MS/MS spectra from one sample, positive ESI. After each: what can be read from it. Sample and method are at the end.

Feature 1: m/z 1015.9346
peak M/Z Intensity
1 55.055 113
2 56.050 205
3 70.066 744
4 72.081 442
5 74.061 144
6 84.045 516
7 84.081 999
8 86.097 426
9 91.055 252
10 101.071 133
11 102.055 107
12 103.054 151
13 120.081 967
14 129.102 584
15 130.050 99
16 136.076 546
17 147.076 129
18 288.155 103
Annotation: By mass alone: 136.076 C8H10NO+, 130.050 C5H8NO3+, 129.102 C6H13N2O+, 120.081 C8H10N+, 103.054 C8H7+, 102.055 C4H8NO2+, 101.071 C4H9N2O+, 91.055 C7H7+, 86.097 C5H12N+, 84.081 C5H10N+, 84.045 C4H6NO+, 74.061 C3H8NO+, 72.081 C4H10N+, 70.066 C4H8N+. tR 7.9 min.

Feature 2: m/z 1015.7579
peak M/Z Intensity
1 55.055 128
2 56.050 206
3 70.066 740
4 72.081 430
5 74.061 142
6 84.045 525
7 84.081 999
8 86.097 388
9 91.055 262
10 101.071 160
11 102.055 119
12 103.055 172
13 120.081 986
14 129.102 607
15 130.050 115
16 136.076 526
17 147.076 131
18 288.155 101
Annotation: By mass alone: 147.076 C5H11N2O3+, 136.076 C8H10NO+, 130.050 C5H8NO3+, 129.102 C6H13N2O+, 120.081 C8H10N+, 103.055 C8H7+, 102.055 C4H8NO2+, 101.071 C4H9N2O+, 91.055 C7H7+, 86.097 C5H12N+, 84.081 C5H10N+, 84.045 C4H6NO+, 74.061 C3H8NO+, 72.081 C4H10N+, 70.066 C4H8N+. tR 7.9 min.

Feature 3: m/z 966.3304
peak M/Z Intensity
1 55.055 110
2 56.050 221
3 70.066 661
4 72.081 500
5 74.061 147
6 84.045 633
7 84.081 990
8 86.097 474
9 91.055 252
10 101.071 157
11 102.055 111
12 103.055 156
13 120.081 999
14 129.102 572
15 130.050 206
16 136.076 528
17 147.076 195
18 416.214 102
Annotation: By mass alone: 136.076 C8H10NO+, 130.050 C5H8NO3+, 129.102 C6H13N2O+, 120.081 C8H10N+, 103.055 C8H7+, 102.055 C4H8NO2+, 101.071 C4H9N2O+, 91.055 C7H7+, 86.097 C5H12N+, 84.081 C5H10N+, 84.045 C4H6NO+, 74.061 C3H8NO+, 72.081 C4H10N+, 70.066 C4H8N+. tR 7.9 min.

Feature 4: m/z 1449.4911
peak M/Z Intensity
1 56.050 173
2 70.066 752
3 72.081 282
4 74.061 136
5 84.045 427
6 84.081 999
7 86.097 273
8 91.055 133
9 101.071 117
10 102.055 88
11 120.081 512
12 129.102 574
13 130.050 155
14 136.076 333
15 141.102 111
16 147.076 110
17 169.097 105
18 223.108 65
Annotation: By mass alone: 136.076 C8H10NO+, 130.050 C5H8NO3+, 129.102 C6H13N2O+, 120.081 C8H10N+, 102.055 C4H8NO2+, 101.071 C4H9N2O+, 91.055 C7H7+, 86.097 C5H12N+, 84.081 C5H10N+, 84.045 C4H6NO+, 74.061 C3H8NO+, 72.081 C4H10N+, 70.066 C4H8N+. tR 8.0 min.

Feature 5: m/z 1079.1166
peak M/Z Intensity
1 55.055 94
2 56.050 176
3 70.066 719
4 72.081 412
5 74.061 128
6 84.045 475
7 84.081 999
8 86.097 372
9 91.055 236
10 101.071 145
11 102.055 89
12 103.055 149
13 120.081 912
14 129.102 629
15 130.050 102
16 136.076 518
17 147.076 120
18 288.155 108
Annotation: By mass alone: 136.076 C8H10NO+, 130.050 C5H8NO3+, 129.102 C6H13N2O+, 120.081 C8H10N+, 103.055 C8H7+, 102.055 C4H8NO2+, 101.071 C4H9N2O+, 91.055 C7H7+, 86.097 C5H12N+, 84.081 C5H10N+, 84.045 C4H6NO+, 74.061 C3H8NO+, 72.081 C4H10N+, 70.066 C4H8N+. tR 8.0 min.

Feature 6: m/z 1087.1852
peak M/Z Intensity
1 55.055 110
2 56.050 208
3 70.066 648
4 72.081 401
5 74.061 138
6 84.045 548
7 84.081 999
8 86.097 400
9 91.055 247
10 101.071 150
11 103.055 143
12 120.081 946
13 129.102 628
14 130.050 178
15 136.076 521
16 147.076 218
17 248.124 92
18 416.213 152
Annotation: By mass alone: 147.076 C5H11N2O3+, 136.076 C8H10NO+, 130.050 C5H8NO3+, 129.102 C6H13N2O+, 120.081 C8H10N+, 103.055 C8H7+, 101.071 C4H9N2O+, 91.055 C7H7+, 86.097 C5H12N+, 84.081 C5H10N+, 84.045 C4H6NO+, 74.061 C3H8NO+, 72.081 C4H10N+, 70.066 C4H8N+. tR 8.1 min.

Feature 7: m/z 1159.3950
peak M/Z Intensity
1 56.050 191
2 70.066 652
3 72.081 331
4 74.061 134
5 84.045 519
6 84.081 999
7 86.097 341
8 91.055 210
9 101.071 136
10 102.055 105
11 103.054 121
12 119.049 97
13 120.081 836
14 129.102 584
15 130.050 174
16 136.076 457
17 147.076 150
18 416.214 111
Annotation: By mass alone: 136.076 C8H10NO+, 130.050 C5H8NO3+, 129.102 C6H13N2O+, 120.081 C8H10N+, 103.054 C8H7+, 102.055 C4H8NO2+, 101.071 C4H9N2O+, 91.055 C7H7+, 86.097 C5H12N+, 84.081 C5H10N+, 84.045 C4H6NO+, 74.061 C3H8NO+, 72.081 C4H10N+, 70.066 C4H8N+. tR 8.2 min.

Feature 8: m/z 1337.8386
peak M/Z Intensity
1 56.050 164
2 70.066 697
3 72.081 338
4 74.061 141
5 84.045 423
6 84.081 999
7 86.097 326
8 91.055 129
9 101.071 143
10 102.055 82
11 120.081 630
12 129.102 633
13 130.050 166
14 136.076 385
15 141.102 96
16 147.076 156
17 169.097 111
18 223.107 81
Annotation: By mass alone: 147.076 C5H11N2O3+, 130.050 C5H8NO3+, 129.102 C6H13N2O+, 120.081 C8H10N+, 102.055 C4H8NO2+, 101.071 C4H9N2O+, 91.055 C7H7+, 86.097 C5H12N+, 84.081 C5H10N+, 84.045 C4H6NO+, 74.061 C3H8NO+, 72.081 C4H10N+, 70.066 C4H8N+. tR 8.3 min.

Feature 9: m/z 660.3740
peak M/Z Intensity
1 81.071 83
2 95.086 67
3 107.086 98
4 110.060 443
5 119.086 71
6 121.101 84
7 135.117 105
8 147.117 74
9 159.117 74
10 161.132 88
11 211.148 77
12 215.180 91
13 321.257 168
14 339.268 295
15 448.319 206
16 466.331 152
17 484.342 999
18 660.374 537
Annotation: Likely formula C36H53NO10 ([M+H]+, ion C36H54NO10+). (p = 0.76). tR 8.4 min.
Candidates for C36H53NO10 [M+H]+, with the chance of each: CC(CCC(=O)Nc1ccc(OC2OC(C(=O)O)C(O)C(O)C2O)cc1)C1CCC2C3CCC4CC(O)CCC4(C)C3CC(O)C12C (in silico), p=0.11; CC(CCC(=O)Nc1ccccc1O)C1CCC2C3CCC4CC(OC5OC(C(=O)O)C(O)C(O)C5O)CCC4(C)C3CC(O)C12C (in silico), p=0.04; other, p=0.85
Assigned peaks: 81.071 = C6H9+; 95.086 = C7H11+; 107.086 = C8H11+; 110.060 = C6H8NO+; 119.086 = C9H11+; 121.101 = C9H13+; 135.117 = C10H15+; 147.117 = C11H15+; 159.117 = C12H15+; 161.132 = C12H17+; 211.148 = C16H19+; 215.180 = C16H23+; 448.319 = C27H44O5+•; 466.331 = C27H46O6+•; 484.342 = C27H48O7+•; 660.374 = C36H54NO10+ precursor

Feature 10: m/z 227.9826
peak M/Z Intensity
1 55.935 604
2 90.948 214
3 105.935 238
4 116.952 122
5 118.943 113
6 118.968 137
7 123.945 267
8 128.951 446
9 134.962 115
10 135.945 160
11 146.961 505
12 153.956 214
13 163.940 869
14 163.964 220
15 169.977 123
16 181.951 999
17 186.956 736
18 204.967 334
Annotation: Reads as inorganic or metal-containing ion. (p = 0.80). tR 10.3 min.

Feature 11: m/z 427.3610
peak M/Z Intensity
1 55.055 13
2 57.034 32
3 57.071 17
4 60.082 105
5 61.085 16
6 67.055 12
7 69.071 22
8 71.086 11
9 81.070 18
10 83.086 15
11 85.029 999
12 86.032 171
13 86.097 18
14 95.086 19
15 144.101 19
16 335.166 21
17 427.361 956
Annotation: Tentative composition C25H48NO4+. Class: Fatty Acyls. What was isolated is the M+1 isotope of that ion. (p = 0.87). tR 10.4 min.

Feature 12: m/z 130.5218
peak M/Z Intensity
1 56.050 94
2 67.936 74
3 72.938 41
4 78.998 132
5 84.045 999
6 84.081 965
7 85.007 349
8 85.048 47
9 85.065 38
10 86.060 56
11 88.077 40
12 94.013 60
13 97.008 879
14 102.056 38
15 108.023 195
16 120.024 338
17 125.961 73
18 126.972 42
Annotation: Unknown. tR 10.8 min.

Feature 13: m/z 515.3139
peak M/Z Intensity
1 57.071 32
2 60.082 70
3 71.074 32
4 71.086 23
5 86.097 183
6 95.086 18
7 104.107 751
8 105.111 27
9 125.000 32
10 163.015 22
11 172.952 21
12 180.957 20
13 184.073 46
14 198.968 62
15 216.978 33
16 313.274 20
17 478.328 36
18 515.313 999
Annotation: By mass alone: 104.107 C5H14NO+, 86.097 C5H12N+. tR 10.9 min.

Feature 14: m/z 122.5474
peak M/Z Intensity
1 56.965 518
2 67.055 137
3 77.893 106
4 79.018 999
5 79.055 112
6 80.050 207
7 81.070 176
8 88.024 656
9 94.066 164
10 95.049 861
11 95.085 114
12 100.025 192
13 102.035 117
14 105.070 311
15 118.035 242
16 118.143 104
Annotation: No confident match or formula. tR 11.5 min.

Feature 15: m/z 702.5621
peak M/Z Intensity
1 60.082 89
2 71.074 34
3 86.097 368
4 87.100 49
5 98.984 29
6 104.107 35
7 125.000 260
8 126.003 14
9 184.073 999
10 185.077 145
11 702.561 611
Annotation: [M+H]+ of SM 34:2;O2, C39H77N2O6P. What was isolated is the M+1 isotope of that ion. (p = 0.90). tR 12.4 min.

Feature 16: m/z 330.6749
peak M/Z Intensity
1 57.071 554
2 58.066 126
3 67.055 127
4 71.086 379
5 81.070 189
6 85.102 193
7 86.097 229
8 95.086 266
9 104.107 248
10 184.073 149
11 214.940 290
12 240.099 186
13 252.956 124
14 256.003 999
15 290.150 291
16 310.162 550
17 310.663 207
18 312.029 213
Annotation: By mass alone: 104.107 C5H14NO+, 95.086 C7H11+, 86.097 C5H12N+, 85.102 C6H13+, 81.070 C6H9+, 71.086 C5H11+, 67.055 C5H7+. tR 12.7 min.

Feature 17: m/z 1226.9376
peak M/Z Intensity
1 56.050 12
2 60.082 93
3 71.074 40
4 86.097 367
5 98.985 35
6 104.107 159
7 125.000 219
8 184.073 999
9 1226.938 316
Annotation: By mass alone: 104.107 C5H14NO+, 86.097 C5H12N+. tR 12.7 min.

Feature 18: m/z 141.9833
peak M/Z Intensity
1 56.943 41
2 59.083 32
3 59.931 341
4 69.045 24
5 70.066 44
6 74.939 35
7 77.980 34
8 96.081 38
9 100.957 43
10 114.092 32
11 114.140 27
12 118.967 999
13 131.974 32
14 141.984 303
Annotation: Reads as inorganic or metal-containing ion. This scan alone may not settle the call. (p = 0.78). tR 13.5 min.

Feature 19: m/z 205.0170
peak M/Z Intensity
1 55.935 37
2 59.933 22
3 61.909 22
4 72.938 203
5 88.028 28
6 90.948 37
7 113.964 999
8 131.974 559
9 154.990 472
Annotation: Reads as inorganic or metal-containing ion. (p = 0.80). tR 14.3 min.

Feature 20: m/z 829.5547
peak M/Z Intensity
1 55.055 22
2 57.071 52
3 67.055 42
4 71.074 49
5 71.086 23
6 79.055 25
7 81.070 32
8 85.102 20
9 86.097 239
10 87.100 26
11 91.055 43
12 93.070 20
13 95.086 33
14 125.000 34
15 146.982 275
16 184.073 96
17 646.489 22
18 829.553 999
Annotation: Likely the lipid PC 38:6 (C46H80NO8P, [M+Na]+). What was isolated is the M+1 isotope of that ion. (p = 0.76). tR 14.7 min.

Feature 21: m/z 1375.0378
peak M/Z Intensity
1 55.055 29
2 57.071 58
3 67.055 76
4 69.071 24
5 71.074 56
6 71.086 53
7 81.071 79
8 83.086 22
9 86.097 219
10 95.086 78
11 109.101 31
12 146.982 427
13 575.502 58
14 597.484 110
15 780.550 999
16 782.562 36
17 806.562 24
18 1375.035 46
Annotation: By mass alone: 95.086 C7H11+, 86.097 C5H12N+, 81.071 C6H9+, 71.086 C5H11+, 67.055 C5H7+. tR 15.1 min.

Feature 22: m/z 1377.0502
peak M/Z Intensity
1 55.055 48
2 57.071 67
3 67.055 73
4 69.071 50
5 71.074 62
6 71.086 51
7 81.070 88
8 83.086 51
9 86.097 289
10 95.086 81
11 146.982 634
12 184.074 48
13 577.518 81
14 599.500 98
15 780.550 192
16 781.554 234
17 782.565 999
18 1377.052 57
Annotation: By mass alone: 95.086 C7H11+, 86.097 C5H12N+, 83.086 C6H11+, 81.070 C6H9+, 71.086 C5H11+, 67.055 C5H7+. tR 15.2 min.

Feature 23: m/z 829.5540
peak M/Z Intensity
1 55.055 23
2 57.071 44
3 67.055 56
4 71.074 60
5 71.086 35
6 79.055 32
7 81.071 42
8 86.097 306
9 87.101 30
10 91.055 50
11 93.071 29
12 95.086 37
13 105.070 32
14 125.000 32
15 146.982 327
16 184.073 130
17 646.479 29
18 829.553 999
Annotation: Likely the lipid PC 38:6 (C46H80NO8P, [M+Na]+). What was isolated is the M+1 isotope of that ion. (p = 0.76). tR 15.3 min.

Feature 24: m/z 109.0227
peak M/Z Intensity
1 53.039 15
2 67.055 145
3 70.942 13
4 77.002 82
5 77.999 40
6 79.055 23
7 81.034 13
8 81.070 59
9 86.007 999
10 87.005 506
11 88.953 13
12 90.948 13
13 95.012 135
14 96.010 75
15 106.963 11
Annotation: Unassigned. tR 16.6 min.

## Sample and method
Organism or sample type: Homo sapiens
Study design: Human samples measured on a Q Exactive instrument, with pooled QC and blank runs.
Method: Q Exactive
Project: data grenoble-08-06-2020-blabla
Keywords: chu
